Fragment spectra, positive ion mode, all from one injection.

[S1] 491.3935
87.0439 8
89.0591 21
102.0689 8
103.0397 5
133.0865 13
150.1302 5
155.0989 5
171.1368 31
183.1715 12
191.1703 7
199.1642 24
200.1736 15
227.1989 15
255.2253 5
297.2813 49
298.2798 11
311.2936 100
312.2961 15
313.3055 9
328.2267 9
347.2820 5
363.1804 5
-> C27H55O7+; most likely C27H54O7 as [M+H]+. No structure assigned. This scan alone may not settle the call. (p = 0.89). RT = 7.9 min.
Peak formulas, by exact mass: 87.0439: C4H7O2+; 103.0397: C4H7O3+; 171.1368: C10H19O2+; 227.1989: C14H27O2+; 311.2936: C20H39O2+ (C7H16O5 lost)
Candidates for C27H54O7 [M+H]+, with the chance of each: CCCCCCCCCCCCCCCCC(=O)OCCOCCOCCOCCOCCO (in silico) 14%; not listed 86%

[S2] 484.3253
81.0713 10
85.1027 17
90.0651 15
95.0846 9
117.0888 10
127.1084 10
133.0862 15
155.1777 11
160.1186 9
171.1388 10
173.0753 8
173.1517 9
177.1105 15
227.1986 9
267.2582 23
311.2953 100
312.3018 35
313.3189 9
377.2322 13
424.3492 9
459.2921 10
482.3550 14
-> Small ions: 95.0846 C7H11+. No confident formula. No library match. RT = 7.9 min

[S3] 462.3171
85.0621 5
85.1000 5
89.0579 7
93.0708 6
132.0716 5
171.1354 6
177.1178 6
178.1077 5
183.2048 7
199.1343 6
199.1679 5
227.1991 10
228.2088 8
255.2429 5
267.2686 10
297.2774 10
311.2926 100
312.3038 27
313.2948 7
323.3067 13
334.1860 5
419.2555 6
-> Ranked ion formulas (unconfirmed): C22H44N3O7+ (72% of fragment height). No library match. RT = 8.0 min

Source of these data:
Organism: Homo sapiens
Instrument: maXis
Study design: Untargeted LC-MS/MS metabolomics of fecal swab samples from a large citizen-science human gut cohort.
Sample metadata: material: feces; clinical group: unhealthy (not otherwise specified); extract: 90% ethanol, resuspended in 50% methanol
Data set: AmericanGut3K dataset
Tags: Fecal
